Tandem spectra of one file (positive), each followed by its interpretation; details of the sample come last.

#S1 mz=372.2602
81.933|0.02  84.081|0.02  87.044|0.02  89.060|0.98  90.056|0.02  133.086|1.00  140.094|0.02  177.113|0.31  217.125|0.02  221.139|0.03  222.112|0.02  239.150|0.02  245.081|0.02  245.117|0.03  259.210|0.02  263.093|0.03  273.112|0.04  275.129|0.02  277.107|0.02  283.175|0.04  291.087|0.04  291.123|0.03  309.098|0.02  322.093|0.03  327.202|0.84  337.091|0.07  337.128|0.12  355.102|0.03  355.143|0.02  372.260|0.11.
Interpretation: By mass alone: 133.086 C6H13O3+, 89.060 C4H9O2+. tR 194 s.

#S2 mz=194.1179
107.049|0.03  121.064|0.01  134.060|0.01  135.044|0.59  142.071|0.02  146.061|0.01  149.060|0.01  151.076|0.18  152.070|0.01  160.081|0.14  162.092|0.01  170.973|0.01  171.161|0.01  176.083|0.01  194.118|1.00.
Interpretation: By mass alone: 151.076 C9H11O2+. tR 171 s.

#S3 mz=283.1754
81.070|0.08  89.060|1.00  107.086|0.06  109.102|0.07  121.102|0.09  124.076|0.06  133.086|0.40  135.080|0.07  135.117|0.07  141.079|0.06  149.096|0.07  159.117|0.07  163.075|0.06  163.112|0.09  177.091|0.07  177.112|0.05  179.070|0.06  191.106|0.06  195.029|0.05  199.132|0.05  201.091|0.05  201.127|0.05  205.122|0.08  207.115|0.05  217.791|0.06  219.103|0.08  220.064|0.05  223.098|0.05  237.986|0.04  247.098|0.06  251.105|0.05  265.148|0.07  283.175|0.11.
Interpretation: By mass alone: 133.086 C6H13O3+, 89.060 C4H9O2+, 81.070 C6H9+. tR 175 s.

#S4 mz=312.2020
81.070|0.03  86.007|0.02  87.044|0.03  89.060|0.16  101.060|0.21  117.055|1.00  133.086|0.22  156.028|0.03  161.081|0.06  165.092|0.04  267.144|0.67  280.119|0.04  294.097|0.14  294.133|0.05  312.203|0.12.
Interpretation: By mass alone: 133.086 C6H13O3+, 101.060 C5H9O2+, 89.060 C4H9O2+. tR 197 s.

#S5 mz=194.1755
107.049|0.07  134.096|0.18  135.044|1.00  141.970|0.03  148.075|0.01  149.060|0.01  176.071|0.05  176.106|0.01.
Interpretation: Unassigned. tR 186 s.

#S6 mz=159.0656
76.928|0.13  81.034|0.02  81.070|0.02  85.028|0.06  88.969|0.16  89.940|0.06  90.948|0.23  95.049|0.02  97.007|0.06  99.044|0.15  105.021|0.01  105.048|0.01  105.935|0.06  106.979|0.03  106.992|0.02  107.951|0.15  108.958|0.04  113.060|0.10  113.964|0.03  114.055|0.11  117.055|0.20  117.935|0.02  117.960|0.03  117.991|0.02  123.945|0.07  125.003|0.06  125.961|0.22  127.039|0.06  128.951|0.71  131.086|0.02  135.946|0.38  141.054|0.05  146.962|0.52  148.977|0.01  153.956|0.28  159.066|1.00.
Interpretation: Reads as inorganic or metal-containing ion. tR 185 s.

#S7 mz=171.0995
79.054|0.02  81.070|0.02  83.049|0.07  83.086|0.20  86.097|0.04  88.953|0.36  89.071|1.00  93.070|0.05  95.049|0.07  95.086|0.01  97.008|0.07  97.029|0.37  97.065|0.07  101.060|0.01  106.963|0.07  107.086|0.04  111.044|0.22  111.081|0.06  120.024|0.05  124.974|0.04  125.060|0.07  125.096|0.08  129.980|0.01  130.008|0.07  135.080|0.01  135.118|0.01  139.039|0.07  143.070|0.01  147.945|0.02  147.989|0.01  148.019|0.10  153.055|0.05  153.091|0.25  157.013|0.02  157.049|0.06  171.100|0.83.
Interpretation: By mass alone: 111.044 C6H7O2+, 97.065 C6H9O+, 97.029 C5H5O2+. tR 191 s.

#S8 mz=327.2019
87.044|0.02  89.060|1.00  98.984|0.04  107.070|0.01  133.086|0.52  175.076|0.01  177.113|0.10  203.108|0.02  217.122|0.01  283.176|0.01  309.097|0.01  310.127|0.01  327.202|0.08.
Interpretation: By mass alone: 133.086 C6H13O3+, 89.060 C4H9O2+. tR 193 s.

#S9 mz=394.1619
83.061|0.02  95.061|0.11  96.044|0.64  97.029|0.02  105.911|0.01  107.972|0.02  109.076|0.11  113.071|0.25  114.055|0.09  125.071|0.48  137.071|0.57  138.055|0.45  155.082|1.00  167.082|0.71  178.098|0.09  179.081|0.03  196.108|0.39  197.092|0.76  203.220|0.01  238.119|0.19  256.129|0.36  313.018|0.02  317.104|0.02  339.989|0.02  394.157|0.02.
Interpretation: By mass alone: 167.082 C8H11N2O2+, 155.082 C7H11N2O2+, 96.044 C5H6NO+. tR 199 s.

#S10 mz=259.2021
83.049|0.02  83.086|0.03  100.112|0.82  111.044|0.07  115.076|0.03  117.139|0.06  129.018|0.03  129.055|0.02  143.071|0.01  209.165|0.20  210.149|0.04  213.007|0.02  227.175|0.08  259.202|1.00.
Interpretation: By mass alone: 117.139 C6H17N2+, 100.112 C6H14N+. tR 186 s.

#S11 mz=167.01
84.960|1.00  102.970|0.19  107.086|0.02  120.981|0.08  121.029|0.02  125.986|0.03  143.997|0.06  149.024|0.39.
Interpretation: Reads as inorganic or metal-containing ion. tR 196 s.

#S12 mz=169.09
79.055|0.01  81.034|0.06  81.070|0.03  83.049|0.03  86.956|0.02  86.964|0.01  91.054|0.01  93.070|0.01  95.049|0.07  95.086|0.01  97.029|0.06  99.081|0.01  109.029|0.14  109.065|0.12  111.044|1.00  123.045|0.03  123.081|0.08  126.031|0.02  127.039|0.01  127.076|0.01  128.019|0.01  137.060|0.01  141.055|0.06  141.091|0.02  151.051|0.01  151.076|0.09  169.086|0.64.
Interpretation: No confident match or formula. tR 193 s.

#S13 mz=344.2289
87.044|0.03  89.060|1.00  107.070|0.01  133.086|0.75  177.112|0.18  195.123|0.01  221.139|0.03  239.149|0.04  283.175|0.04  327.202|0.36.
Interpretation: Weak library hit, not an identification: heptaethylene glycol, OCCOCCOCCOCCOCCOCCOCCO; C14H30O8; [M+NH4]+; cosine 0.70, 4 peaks. By mass alone: 133.086 C6H13O3+, 89.060 C4H9O2+. tR 193 s.

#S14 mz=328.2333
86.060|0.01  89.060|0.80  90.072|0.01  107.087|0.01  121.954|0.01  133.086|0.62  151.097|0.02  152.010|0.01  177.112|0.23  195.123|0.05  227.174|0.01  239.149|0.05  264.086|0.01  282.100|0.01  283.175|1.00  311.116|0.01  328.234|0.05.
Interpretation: By mass alone: 89.060 C4H9O2+. tR 171 s.

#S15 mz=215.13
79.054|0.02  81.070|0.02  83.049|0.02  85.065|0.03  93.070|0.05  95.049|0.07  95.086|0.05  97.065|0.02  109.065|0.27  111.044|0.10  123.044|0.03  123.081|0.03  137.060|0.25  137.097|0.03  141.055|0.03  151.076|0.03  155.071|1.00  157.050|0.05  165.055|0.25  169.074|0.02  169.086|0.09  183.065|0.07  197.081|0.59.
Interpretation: By mass alone: 155.071 C8H11O3+, 111.044 C6H7O2+, 109.065 C7H9O+. tR 201 s.

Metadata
Source given for the study: environmental samples
Acquired on: Q Exactive
Setting: coral reef, Moorea
Material: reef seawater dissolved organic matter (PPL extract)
Extract: solid-phase extraction (PPL)
Title: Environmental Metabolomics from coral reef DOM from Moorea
